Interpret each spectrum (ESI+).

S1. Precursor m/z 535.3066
strong (>30%): 70.0652 [C4H8N+] 84.0808 [C5H10N+] 124.0870 [C6H10N3+] 129.1022 [C6H13N2O+]
medium (5-30%): 56.0497 [C3H6N+] 86.0964 [C5H12N+] 136.0757 [C8H10NO+] 183.1490 [C10H19N2O+] 209.1031 [C9H13N4O2+] 235.1187 [C11H15N4O2+] 247.1434 [C14H19N2O2+] 292.1654 [C15H22N3O3+] 535.3047 [C22H43N6O9+ (precursor)]
weak (<5%): 72.0807 83.0602 [C4H7N2+] 84.0442 85.0841 88.0393 [C3H6NO2+] 91.0542 101.1073 107.0489 121.0648 127.0867 130.0649 130.1057 136.0870 159.0912 169.0761 176.1185 190.0975 263.1136 389.7257 439.2646 462.7656 476.7622
Interpretation: Tentative composition C22H43N6O9+. This ion alone may not settle the call. Observed at 223 s.

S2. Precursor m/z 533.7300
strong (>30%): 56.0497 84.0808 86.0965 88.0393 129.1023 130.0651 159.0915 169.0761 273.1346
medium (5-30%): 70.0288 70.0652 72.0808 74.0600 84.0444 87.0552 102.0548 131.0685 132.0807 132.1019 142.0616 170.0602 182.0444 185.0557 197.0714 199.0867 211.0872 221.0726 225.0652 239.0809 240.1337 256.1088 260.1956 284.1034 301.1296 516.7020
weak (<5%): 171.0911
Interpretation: Precursor loses NH3 to 516.7020. By mass alone: 159.0915 C10H11N2+, 132.1019 C6H14NO2+, 132.0807 C9H10N+, 130.0651 C9H8N+, 129.1023 C6H13N2O+, 102.0548 C4H8NO2+, 88.0393 C3H6NO2+, 87.0552 C3H7N2O+, 86.0965 C5H12N+, 84.0808 C5H10N+, 84.0444 C4H6NO+, 74.0600 C3H8NO+, 72.0808 C4H10N+, 70.0652 C4H8N+, 70.0288 C3H4NO+, 56.0497 C3H6N+. Observed at 223 s.

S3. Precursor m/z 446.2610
strong (>30%): 72.0808 [C4H10N+] 86.0964 [C5H12N+] 216.0979 [C8H14N3O4+]
medium (5-30%): 55.0545 [C4H7+] 56.0498 [C3H6N+] 60.0446 [C2H6NO+] 70.0651 [C4H8N+] 74.0600 [C3H8NO+] 84.0444 [C4H6NO+] 84.0807 [C5H10N+] 87.0552 [C3H7N2O+] 87.0997 98.0235 [C4H4NO2+] 101.0708 [C4H9N2O+] 110.0718 [C5H8N3+] 111.0552 [C5H7N2O+] 126.0550 [C6H8NO2+] 129.0657 [C5H9N2O2+] 129.1019 [C6H13N2O+] 132.1019 [C6H14NO2+] 143.0816 [C6H11N2O2+] 153.0659 [C7H9N2O2+] 171.0763 [C7H11N2O3+] 173.1287 [C8H17N2O2+] 183.1121 [C9H15N2O2+] 188.1027 [C7H14N3O3+] 198.0874 [C8H12N3O3+] 231.1701 [C11H23N2O3+] 269.1615 [C12H21N4O3+] 287.1730 297.1556 [C13H21N4O4+] 315.1660 [C13H23N4O5+]
weak (<5%): 83.0602 [C4H7N2+] 155.1167 167.9035 238.1191 [C11H16N3O3+]
Interpretation: Tentative composition C19H36N5O7+. Observed at 223 s.

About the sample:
Species: Homo sapiens
Instrument: Q Exactive
Run details: treatment: before Trikafta; clinical group: cystic fibrosis
Project: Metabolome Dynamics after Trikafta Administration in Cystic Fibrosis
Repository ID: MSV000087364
